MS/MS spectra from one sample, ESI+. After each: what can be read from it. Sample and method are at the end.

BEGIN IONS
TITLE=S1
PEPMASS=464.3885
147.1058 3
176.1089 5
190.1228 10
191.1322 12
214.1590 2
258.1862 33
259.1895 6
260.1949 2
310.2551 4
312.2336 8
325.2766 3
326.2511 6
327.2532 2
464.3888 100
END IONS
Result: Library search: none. Formula candidates: C32H50NO+ (69% of fragment height). RT 328 s.

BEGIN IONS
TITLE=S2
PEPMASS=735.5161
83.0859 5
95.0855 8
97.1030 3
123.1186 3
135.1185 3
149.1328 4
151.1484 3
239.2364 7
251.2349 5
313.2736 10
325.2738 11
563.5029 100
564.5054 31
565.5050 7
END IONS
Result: Best ion formula, uncertain: C39H76O10P+. A better scan would help confirm this. RT 371 s.

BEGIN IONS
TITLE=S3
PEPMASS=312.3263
71.0888 4
83.0883 8
88.0765 11 C4H10NO+
102.0928 6 C5H12NO+
268.0923 4
312.3264 100 C20H42NO+ (precursor)
END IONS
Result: Ion C20H42NO+, likely [M+H]+ of C20H41NO; structure open. RT 412 s.
Chance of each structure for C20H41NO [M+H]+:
- 4-hexadecylmorpholine, CCCCCCCCCCCCCCCCN1CCOCC1 (0.30)
- Icosanamide, CCCCCCCCCCCCCCCCCCCC(N)=O (0.14)
- something else (0.56)

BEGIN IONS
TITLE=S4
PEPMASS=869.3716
91.0541 11 C7H7+
119.0863 100 C9H11+
277.1615 12 C20H21O+
341.1320 27 C20H22O3P+
381.1599 12 C16H31O6P2+
395.2382 31
396.2398 11
459.2096 13
633.2169 37
673.2486 20 C38H43O7P2+ loss of C15H16
751.2932 23
752.2974 16
791.3234 15
869.3704 43 C53H59O7P2+ (precursor)
END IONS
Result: Ion C53H59O7P2+, likely [M+H]+ of C53H58O7P2; structure open. RT 439 s.
Chance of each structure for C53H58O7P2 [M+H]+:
- CC(C)(c1ccccc1)c1ccc(OP2OCC3(CO2)COP(=O)(Oc2ccc(C(C)(C)c4ccccc4)cc2C(C)(C)c2ccccc2)OC3)c(C(C)(C)c2ccccc2)c1 (in silico) (0.15)
- something else (0.85)

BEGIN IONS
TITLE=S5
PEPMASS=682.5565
95.0866 4 C7H11+
120.9664 4
135.1182 8 C10H15+
149.1321 8
150.0560 100 C8H8NO2+
151.0587 10
163.1493 6 C12H19+
164.0095 7
189.1648 4 C14H21+
190.0882 8 C11H12NO2+
521.4539 4
543.4375 6
544.4393 4
682.5530 6 C47H72NO2+ (precursor)
END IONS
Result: Tentatively CC(C)=CCCC(C)=CCCC(C)=CCCC(C)=CCCC(C)=CCCC(C)=CCCC(C)=CCCC(C)=CCc1cc(C(=O)O)ccc1N (C47H71NO2, [M+H]+). A better scan would help confirm this. RT 531 s.
Chance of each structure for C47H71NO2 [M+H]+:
- CC(C)=CCCC(C)=CCCC(C)=CCCC(C)=CCCC(C)=CCCC(C)=CCCC(C)=CCCC(C)=CCc1cc(C(=O)O)ccc1N (0.62)
- something else (0.38)

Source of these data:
Organism or sample type: Escherichia coli
Acquired on: impact HD
Sample: genotype: carries pCap05 vector with Akkermansia BGC; extract: methanol-water (4:1); strain: BL21
Project: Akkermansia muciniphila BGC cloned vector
